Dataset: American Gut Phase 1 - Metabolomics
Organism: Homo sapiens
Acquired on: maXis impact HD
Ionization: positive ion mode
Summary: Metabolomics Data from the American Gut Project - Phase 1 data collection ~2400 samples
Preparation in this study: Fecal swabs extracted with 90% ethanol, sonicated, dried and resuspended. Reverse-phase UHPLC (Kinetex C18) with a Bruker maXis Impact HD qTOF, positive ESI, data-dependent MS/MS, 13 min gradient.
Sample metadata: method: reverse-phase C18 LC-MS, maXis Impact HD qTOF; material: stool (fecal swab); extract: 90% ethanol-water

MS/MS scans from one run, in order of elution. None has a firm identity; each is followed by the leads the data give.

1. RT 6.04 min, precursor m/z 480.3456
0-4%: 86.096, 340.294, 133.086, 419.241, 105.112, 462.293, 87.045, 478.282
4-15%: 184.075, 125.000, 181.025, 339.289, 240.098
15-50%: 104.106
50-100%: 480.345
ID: Tentatively the lipid LPC O-16:1 (C24H50NO6P, [M+H]+). This scan alone may not settle the call.
Peaks: 480.345 = C24H51NO6P+ (precursor); 339.289 = C21H39O3+; 240.098 = C8H19NO5P+; 181.025 = C5H10O5P+; 125.000 = C2H6O4P+; 104.106 = C5H14NO+; 86.096 = C5H12N+

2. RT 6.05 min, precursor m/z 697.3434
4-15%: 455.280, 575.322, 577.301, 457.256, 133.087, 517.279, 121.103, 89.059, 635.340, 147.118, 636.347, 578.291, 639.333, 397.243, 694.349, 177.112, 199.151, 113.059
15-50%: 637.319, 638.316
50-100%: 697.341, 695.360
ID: Ion formula probably C33H54NaO14+. This scan alone may not settle the call.

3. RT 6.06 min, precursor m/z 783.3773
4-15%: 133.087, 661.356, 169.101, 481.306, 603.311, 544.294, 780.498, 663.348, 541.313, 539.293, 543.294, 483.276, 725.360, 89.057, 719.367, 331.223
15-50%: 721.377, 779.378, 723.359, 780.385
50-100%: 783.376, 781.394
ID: Neutral losses: C2H4O2 to 723.359, C6H12O6 to 603.311. By mass alone: 169.101 C13H13+. No confident formula. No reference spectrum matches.

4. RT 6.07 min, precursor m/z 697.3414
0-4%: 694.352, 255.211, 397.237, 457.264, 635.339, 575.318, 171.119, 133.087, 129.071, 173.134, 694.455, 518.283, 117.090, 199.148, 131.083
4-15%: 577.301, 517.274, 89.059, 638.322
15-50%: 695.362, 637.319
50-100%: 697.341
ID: Ion formula probably C33H54NaO14+. This scan alone may not settle the call.
Peaks: 697.341 = C33H54NaO14+ (precursor); 637.319 = C31H50NaO12+ (C2H4O2 lost); 635.339 = C32H52NaO11+ (CH2O3 lost); 517.274 = C27H42NaO8+; 457.264 = C20H41O11+; 255.211 = C19H27+; 199.148 = C15H19+; 129.071 = C10H9+; 117.090 = C6H13O2+; 89.059 = C4H9O2+

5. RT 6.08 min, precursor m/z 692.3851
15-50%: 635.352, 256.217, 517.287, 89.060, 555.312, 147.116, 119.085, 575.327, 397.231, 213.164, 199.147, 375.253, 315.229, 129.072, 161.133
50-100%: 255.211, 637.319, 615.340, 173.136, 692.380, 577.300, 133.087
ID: Ion formula probably C33H58NO14+. This scan alone may not settle the call.
Peaks: 692.380 = C33H58NO14+ (precursor); 635.352 = C30H53NO13+•; 615.340 = C31H51O12+ (C2H7NO2 lost); 577.300 = C31H45O10+; 575.327 = C25H51O14+; 375.253 = C23H35O4+; 255.211 = C19H27+; 213.164 = C16H21+; 199.147 = C15H19+; 161.133 = C12H17+; 147.116 = C11H15+; 119.085 = C9H11+; 89.060 = C4H9O2+

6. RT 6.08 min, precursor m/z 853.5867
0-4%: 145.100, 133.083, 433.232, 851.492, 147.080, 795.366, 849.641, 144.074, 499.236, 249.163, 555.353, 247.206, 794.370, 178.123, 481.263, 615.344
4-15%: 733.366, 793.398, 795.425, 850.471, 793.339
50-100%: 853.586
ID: Ion formula probably C42H86NaO15+. This ion alone may not settle the call.

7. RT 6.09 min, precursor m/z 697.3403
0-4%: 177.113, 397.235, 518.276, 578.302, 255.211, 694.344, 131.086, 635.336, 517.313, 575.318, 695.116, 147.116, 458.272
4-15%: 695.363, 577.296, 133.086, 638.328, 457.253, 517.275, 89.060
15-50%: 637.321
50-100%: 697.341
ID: Ion formula probably C33H54NaO14+. This scan alone may not settle the call.
Peaks: 697.341 = C33H54NaO14+ (precursor); 635.336 = C32H52NaO11+ (CH2O3 lost); 577.296 = C29H46NaO10+; 517.275 = C27H42NaO8+; 457.253 = C25H38NaO6+; 397.235 = C23H34NaO4+; 255.211 = C19H27+; 177.113 = C8H17O4+; 147.116 = C11H15+; 131.086 = C10H11+; 89.060 = C4H9O2+

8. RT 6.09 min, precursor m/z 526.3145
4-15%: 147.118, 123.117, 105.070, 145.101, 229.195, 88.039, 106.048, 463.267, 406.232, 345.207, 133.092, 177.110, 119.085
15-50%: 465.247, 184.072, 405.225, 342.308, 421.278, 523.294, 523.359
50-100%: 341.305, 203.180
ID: Probably LPS 18:0, C24H48NO9P, as [M+H]+.
Peaks: 405.225 = C16H38O9P+; 345.207 = C21H29O4+; 341.305 = C21H41O3+; 229.195 = C17H25+; 203.180 = C15H23+; 184.072 = C5H15NO4P+; 145.101 = C11H13+; 123.117 = C9H15+; 119.085 = C9H11+; 105.070 = C8H9+; 88.039 = C3H6NO2+

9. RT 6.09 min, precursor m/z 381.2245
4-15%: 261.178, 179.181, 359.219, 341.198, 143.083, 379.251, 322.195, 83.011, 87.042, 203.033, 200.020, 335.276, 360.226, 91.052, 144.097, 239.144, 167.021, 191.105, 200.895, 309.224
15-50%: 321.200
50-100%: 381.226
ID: Ion formula probably C19H34NaO6+. This scan alone may not settle the call.

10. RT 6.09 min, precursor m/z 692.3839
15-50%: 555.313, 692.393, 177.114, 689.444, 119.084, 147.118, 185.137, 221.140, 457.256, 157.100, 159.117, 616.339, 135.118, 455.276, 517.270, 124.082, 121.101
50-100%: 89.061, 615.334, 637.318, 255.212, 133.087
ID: Ion formula probably C33H58NO14+.
Peaks: 692.393 = C33H58NO14+ (precursor); 615.334 = C31H51O12+ (C2H7NO2 lost); 555.313 = C29H47O10+; 255.212 = C19H27+; 221.140 = C13H19NO2+•; 159.117 = C12H15+; 135.118 = C10H15+; 121.101 = C9H13+; 89.061 = C4H9O2+

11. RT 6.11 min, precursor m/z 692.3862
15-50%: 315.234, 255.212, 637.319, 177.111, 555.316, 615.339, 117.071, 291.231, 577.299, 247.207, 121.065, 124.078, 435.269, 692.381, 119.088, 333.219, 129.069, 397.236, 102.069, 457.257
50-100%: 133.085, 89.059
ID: Ion formula probably C33H58NO14+. This scan alone may not settle the call.
Peaks: 692.381 = C33H58NO14+ (precursor); 615.339 = C31H51O12+ (C2H7NO2 lost); 577.299 = C31H45O10+; 555.316 = C29H47O10+; 291.231 = C19H31O2+; 255.212 = C19H27+; 247.207 = C17H27O+; 177.111 = C8H17O4+; 129.069 = C10H9+; 121.065 = C8H9O+; 89.059 = C4H9O2+

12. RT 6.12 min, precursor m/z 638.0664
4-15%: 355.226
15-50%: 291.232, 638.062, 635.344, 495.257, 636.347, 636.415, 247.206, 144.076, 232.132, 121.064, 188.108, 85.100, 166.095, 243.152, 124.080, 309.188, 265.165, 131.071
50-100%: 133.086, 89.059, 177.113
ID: By mass alone: 144.076 C5H10N3O2+, 131.071 C6H11O3+, 89.059 C4H9O2+. Often a marker: 89.059 (polyethylene glycol unit); isomers are possible. No confident formula. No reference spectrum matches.

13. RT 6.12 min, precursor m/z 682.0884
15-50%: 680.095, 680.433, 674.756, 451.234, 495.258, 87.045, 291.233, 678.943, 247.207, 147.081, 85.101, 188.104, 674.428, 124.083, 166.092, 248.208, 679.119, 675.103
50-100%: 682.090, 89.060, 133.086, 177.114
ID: By mass alone: 89.060 C4H9O2+, 87.045 C4H7O2+, 85.101 C6H13+. Often a marker: 89.060 (polyethylene glycol unit); isomers are possible. No confident formula. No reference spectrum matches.

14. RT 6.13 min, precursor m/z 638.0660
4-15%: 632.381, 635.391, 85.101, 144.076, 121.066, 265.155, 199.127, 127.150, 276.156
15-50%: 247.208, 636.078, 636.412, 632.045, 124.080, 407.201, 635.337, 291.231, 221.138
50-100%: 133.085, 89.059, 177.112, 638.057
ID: By mass alone: 144.076 C5H10N3O2+, 89.059 C4H9O2+, 85.101 C6H13+. Often a marker: 89.059 (polyethylene glycol unit); isomers are possible. No confident formula. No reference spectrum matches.

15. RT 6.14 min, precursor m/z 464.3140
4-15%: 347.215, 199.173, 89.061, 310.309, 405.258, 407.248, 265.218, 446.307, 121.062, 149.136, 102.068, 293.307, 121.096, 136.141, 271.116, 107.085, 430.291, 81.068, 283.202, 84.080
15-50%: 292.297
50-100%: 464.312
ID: Ion formula C23H47NO6P+; adduct and structure open. This scan alone may not settle the call.

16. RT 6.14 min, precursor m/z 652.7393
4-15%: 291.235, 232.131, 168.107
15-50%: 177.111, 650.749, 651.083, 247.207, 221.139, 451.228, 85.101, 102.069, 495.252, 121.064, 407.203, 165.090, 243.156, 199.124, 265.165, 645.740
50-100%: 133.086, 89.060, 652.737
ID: By mass alone: 89.060 C4H9O2+, 85.101 C6H13+. Often a marker: 89.060 (polyethylene glycol unit); isomers are possible. No confident formula. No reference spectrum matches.

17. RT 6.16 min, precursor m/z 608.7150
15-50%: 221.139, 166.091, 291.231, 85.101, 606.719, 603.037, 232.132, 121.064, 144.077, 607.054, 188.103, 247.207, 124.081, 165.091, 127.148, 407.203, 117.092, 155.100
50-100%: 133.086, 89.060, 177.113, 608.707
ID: By mass alone: 127.148 C9H19+, 89.060 C4H9O2+, 85.101 C6H13+. Often a marker: 89.060 (polyethylene glycol unit); isomers are possible. No confident formula. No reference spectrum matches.

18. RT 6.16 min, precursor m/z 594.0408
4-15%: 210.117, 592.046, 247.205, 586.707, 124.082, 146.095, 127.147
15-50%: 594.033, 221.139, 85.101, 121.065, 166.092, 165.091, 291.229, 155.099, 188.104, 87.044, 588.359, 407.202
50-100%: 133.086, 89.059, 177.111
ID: By mass alone: 89.059 C4H9O2+, 87.044 C4H7O2+, 85.101 C6H13+. Often a marker: 89.059 (polyethylene glycol unit); isomers are possible. No confident formula. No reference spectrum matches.

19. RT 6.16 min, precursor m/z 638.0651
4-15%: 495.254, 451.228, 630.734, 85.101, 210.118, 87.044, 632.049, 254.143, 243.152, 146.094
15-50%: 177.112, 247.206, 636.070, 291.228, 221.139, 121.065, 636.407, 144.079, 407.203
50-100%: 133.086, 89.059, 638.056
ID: By mass alone: 121.065 C8H9O+, 89.059 C4H9O2+, 87.044 C4H7O2+, 85.101 C6H13+. Often a marker: 89.059 (polyethylene glycol unit); isomers are possible. No confident formula. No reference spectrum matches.

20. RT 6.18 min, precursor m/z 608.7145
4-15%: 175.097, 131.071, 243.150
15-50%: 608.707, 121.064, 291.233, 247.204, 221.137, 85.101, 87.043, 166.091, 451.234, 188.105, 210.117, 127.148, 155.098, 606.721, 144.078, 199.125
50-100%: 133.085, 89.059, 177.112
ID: By mass alone: 131.071 C6H11O3+, 127.148 C9H19+, 89.059 C4H9O2+, 87.043 C4H7O2+, 85.101 C6H13+. Often a marker: 89.059 (polyethylene glycol unit); isomers are possible. No confident formula. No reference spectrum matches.

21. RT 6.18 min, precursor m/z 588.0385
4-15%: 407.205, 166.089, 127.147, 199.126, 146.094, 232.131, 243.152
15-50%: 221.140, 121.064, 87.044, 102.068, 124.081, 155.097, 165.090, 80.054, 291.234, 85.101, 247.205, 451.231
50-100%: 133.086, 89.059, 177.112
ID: By mass alone: 89.059 C4H9O2+, 87.044 C4H7O2+, 85.101 C6H13+. Often a marker: 89.059 (polyethylene glycol unit); isomers are possible. No confident formula. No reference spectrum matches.

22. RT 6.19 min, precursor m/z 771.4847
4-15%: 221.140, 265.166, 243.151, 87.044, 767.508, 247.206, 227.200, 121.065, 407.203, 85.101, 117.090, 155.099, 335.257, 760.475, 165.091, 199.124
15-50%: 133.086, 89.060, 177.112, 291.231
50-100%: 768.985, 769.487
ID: Ion formula probably C39H72NaO13+. This scan alone may not settle the call.
